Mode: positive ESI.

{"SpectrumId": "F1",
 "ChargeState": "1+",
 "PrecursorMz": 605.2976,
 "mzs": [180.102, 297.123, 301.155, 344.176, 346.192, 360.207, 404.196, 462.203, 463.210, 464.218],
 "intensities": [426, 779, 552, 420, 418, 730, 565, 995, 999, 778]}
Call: Likely formula C33H40N4O7 ([M+H]+, ion C33H41N4O7+). Likely class: Tetrapyrroles and derivatives. RT 212 s.
Assigned peaks: m/z 464.218 C26H30N3O5+ (C7H11NO2 lost) | m/z 463.210 C26H29N3O5+• | m/z 462.203 C26H28N3O5+ (C7H13NO2 lost) | m/z 404.196 C21H28N2O6+• | m/z 360.207 C23H26N3O+ | m/z 346.192 C22H24N3O+ | m/z 344.176 C22H22N3O+ | m/z 301.155 C17H21N2O3+ | m/z 297.123 C17H17N2O3+ | m/z 180.102 C10H14NO2+

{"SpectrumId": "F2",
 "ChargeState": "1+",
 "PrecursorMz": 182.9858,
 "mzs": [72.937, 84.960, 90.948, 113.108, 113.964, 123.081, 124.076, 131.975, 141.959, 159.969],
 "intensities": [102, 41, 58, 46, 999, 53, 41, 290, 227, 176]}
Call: Likely inorganic or metal-containing ion. RT 215 s.

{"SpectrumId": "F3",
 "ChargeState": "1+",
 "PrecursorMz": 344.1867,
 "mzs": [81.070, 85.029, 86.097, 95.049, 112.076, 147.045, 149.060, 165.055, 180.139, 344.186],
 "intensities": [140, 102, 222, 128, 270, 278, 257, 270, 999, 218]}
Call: Ion formula C20H26NO4+; adduct and structure open. A better scan would help confirm this. RT 215 s.
Assigned peaks: m/z 344.186 C20H26NO4+ precursor | m/z 180.139 C11H18NO+ (C9H8O3 lost) | m/z 165.055 C9H9O3+ (C11H17NO lost) | m/z 149.060 C9H9O2+ (C11H17NO2 lost) | m/z 147.045 C9H7O2+ (C11H19NO2 lost) | m/z 112.076 C6H10NO+ | m/z 95.049 C6H7O+ | m/z 86.097 C5H12N+ | m/z 85.029 C4H5O2+ | m/z 81.070 C6H9+

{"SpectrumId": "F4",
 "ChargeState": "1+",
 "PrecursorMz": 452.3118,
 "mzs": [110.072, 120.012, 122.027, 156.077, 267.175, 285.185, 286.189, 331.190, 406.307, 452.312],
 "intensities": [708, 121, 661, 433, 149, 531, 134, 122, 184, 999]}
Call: Ion formula C24H42N3O5+; adduct and structure open. A better scan would help confirm this. RT 213 s.

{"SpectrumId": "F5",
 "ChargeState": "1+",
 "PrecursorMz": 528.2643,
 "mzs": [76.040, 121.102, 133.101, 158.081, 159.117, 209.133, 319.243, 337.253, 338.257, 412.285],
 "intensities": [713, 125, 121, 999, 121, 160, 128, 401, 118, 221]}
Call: Small ions: 159.117 C12H15+, 158.081 C7H12NO3+, 133.101 C10H13+, 121.102 C9H13+, 76.040 C2H6NO2+. No formula scored well. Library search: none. RT 215 s.

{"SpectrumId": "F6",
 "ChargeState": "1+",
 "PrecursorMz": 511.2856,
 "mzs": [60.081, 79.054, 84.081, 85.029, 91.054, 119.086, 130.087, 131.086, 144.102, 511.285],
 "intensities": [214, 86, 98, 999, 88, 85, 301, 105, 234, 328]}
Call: Small ions: 144.102 C7H14NO2+, 131.086 C10H11+, 130.087 C6H12NO2+, 119.086 C9H11+, 91.054 C7H7+, 85.029 C4H5O2+, 84.081 C5H10N+, 79.054 C6H7+, 60.081 C3H10N+. Often a marker: 85.029 (the acylcarnitine marker); isomers are possible. Ranked ion formulas (unconfirmed): C22H43N2O11+ (100% of fragment height). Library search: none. RT 214 s.

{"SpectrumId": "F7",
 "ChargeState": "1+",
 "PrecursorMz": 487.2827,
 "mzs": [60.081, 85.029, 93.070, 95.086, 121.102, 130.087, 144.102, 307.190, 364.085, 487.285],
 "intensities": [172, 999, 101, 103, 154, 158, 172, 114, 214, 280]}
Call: Small ions: 144.102 C7H14NO2+, 130.087 C6H12NO2+, 121.102 C9H13+, 95.086 C7H11+, 93.070 C7H9+, 85.029 C4H5O2+, 60.081 C3H10N+. Often a marker: 85.029 (the acylcarnitine marker); isomers are possible. No formula scored well. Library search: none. RT 213 s.

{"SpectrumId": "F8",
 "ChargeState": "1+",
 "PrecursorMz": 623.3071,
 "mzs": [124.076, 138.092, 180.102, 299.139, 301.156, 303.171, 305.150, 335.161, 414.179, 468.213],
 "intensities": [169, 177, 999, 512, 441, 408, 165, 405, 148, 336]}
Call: Small ions: 138.092 C8H12NO+, 124.076 C7H10NO+. No formula scored well. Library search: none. RT 216 s.

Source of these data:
Source: Homo sapiens
MS platform: Q Exactive
Preparation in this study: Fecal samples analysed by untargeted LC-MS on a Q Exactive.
Clinical group: inflammatory bowel disease
Material: feces
Project: IBD Stool Samples Metabolomics
